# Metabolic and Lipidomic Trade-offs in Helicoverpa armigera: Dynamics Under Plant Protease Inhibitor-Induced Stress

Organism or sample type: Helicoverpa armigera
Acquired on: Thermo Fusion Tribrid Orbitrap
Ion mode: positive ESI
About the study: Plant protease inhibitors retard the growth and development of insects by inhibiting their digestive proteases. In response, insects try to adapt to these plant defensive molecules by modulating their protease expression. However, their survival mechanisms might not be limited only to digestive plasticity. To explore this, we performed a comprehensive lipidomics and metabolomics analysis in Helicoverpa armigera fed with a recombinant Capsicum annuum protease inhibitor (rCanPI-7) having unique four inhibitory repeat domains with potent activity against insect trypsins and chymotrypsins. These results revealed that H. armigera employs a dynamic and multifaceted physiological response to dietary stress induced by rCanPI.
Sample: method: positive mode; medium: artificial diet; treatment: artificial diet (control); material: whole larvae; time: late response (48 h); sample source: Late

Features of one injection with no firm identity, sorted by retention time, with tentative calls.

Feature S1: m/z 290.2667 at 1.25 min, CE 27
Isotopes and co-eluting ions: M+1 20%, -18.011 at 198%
86.059 13, 88.075 45 C4H10NO+, 106.086 12, 118.085 38 C5H12NO2+, 122.080 100 C4H12NO3+
242.246 543 C15H32NO+ (CH4O2 lost), 272.256 32 C16H34NO2+ (H2O lost), 290.267 999 C16H36NO3+ (precursor)
Ion C16H36NO3+, likely [M+H]+ of C16H35NO3; structure open.
Chance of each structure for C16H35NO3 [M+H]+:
  N,N-bis(2-hydroxyethyl)dodecan-1-amine oxide, CCCCCCCCCCCC[N+]([O-])(CCO)CCO, p=0.46
  something else, p=0.54

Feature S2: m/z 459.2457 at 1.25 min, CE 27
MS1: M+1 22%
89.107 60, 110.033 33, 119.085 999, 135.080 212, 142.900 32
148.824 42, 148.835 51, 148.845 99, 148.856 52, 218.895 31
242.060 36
Low-mass fragments fit 119.085 C9H11+, 89.107 C4H13N2+.

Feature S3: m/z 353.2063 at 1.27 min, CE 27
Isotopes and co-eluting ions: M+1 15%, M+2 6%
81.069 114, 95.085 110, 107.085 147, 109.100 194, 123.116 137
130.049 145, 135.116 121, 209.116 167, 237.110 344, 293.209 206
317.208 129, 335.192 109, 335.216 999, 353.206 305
Mass differences fit H2O to 335.192. Low-mass fragments fit 123.116 C9H15+, 109.100 C8H13+, 107.085 C8H11+, 95.085 C7H11+, 81.069 C6H9+.

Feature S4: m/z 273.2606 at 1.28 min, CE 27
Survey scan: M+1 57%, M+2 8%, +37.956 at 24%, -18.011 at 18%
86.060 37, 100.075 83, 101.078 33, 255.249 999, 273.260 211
Composition C16H34NO2+; not identified further. What was isolated is the M+1 isotope of that ion.

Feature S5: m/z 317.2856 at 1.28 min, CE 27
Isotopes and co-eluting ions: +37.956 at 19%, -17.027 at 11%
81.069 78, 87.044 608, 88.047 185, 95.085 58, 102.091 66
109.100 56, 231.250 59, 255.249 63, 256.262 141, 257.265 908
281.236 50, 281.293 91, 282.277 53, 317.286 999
Ion formula probably C18H38NO3+. What was isolated is the M+1 isotope of that ion.

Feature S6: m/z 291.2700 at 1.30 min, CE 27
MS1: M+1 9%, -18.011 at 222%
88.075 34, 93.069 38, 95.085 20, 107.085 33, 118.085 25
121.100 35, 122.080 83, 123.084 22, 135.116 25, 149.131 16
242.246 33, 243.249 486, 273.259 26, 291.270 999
Ion formula probably C16H36NO3+. What was isolated is the M+1 isotope of that ion.

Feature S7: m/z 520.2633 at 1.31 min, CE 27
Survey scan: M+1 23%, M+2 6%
81.069 41 C6H9+, 88.039 22, 95.085 53 C7H11+, 109.101 38, 121.100 27
146.981 56, 184.072 43 C5H15NO4P+, 206.054 288, 261.219 21, 335.255 999 C21H35O3+
Ion formula probably C24H43NO9P+. This scan alone may not settle the call.

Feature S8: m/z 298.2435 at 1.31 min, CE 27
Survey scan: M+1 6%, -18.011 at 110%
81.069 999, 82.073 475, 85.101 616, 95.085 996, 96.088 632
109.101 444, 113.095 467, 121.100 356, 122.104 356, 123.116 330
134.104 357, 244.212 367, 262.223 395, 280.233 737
Ion formula probably C18H33O3+. What was isolated is the M+1 isotope of that ion.
